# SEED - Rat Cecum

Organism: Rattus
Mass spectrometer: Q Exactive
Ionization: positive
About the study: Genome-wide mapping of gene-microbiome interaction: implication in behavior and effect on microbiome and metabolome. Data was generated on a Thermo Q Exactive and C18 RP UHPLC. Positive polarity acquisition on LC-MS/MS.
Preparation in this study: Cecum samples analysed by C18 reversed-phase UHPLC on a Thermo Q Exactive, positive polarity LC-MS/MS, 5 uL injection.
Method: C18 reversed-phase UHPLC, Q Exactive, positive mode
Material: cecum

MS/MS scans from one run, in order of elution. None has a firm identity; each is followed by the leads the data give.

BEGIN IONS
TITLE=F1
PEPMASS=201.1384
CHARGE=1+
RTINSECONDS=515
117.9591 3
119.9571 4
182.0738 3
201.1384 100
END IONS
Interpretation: Best ion formula, uncertain: C13H17N2+. A better scan would help confirm this.

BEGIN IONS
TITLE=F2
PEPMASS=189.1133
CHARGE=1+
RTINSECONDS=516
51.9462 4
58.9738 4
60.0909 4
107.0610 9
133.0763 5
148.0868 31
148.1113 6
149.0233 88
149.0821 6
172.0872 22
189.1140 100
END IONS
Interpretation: Composition C10H13N4+; not identified further.

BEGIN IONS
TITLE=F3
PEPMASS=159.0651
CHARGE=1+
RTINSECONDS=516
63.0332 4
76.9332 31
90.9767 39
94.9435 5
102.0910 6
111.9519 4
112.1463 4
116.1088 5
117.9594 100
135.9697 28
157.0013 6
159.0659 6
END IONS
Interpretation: Likely inorganic or metal-containing ion. A better scan would help confirm this. Estimated probability 0.78.

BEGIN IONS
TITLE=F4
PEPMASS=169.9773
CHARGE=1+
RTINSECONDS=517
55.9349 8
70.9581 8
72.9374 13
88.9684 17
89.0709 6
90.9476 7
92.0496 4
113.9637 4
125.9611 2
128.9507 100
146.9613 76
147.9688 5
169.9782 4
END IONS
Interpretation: Likely inorganic or metal-containing ion. Estimated probability 0.80.

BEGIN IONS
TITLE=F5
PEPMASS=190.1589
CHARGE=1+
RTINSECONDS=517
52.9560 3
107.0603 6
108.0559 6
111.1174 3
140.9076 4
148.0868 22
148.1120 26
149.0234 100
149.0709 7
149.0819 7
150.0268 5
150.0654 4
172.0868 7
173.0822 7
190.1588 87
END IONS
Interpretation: Best ion formula, uncertain: C13H20N+. A better scan would help confirm this.

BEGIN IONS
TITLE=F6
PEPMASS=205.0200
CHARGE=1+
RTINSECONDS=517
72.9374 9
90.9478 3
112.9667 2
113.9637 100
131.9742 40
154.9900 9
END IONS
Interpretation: Likely inorganic or metal-containing ion. Estimated probability 0.80.

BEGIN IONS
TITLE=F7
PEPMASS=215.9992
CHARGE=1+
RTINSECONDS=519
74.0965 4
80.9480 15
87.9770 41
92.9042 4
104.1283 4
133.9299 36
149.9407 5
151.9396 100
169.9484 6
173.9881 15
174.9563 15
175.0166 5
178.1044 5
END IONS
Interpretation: Likely inorganic or metal-containing ion. Estimated probability 0.80.

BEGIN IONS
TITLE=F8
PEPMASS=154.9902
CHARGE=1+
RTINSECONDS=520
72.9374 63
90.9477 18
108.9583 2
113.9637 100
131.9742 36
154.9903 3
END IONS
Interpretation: Likely inorganic or metal-containing ion. Estimated probability 0.80.

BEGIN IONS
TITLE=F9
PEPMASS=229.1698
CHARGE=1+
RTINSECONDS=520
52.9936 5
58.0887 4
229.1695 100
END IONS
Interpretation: Best ion formula, uncertain: C15H21N2+. A better scan would help confirm this.

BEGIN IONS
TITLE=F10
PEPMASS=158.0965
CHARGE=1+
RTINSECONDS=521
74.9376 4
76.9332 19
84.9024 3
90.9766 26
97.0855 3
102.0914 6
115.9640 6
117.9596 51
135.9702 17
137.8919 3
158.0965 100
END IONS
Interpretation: Likely inorganic or metal-containing ion. Estimated probability 0.80.

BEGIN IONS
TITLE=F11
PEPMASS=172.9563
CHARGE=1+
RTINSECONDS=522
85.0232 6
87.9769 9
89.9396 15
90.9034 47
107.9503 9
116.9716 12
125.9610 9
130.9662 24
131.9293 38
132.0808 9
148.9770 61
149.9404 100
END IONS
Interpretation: Likely inorganic or metal-containing ion. Estimated probability 0.80.

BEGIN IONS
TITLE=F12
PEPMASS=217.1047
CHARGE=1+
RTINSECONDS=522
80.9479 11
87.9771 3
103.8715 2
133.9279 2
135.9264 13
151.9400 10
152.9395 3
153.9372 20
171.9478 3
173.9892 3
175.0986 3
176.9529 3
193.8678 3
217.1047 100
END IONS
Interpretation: Likely inorganic or metal-containing ion. Estimated probability 0.80.

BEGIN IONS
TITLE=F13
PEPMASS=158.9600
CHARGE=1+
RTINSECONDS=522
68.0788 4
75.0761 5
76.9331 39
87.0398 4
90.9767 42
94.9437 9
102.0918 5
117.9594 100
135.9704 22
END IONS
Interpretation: Likely inorganic or metal-containing ion. Estimated probability 0.80.

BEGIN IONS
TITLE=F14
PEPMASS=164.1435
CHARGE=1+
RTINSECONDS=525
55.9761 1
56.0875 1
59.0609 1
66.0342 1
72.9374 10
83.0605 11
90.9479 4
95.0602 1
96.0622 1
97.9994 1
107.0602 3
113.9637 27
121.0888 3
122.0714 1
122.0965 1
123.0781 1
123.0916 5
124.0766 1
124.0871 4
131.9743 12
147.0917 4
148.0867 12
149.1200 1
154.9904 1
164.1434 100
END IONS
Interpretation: Likely inorganic or metal-containing ion. A better scan would help confirm this. Estimated probability 0.78.

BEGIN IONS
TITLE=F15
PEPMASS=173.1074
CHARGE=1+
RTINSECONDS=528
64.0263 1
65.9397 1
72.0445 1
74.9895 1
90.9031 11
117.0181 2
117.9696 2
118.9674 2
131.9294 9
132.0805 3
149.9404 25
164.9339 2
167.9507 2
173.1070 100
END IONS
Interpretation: Likely inorganic or metal-containing ion. Estimated probability 0.80.

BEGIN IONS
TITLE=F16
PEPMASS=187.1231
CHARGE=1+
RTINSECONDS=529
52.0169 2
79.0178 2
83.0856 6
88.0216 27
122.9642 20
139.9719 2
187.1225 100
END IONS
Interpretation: Best ion formula, uncertain: C12H15N2+. Another ion of the same compound would help confirm this.

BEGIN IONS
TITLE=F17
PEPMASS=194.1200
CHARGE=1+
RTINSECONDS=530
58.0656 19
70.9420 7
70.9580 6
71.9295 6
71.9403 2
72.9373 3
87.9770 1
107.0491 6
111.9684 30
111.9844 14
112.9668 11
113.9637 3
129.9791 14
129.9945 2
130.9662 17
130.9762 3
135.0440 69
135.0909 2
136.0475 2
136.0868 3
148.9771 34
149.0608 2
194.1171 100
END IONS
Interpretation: Ion C11H16NO2+, likely [M+H]+ of C11H15NO2; structure open.

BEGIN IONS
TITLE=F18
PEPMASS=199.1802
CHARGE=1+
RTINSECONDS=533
62.9734 4
74.0967 100 C4H12N+
90.9769 6
100.0756 27 C5H10NO+ (loss of C6H13N)
115.9640 7
117.9597 53
133.9745 5
135.9701 21
158.1546 6 C9H20NO+ (loss of C2H3N)
199.1797 33 precursor
END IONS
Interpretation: Ion C11H23N2O+, likely [M+H]+ of C11H22N2O; structure open. Likely class: Organic carbonic acids and derivatives. Estimated probability 0.76.
Possible structures for C11H22N2O [M+H]+ (probability): 3-cyclohexyl-1,1-diethylurea, CCN(CC)C(=O)NC1CCCCC1 (0.49) | something else (0.51)

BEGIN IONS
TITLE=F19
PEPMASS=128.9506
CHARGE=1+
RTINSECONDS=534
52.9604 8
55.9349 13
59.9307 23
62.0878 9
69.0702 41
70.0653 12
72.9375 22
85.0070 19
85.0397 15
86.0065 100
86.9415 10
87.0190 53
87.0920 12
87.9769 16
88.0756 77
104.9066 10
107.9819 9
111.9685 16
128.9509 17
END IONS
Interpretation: Likely inorganic or metal-containing ion. A better scan would help confirm this. Estimated probability 0.78.
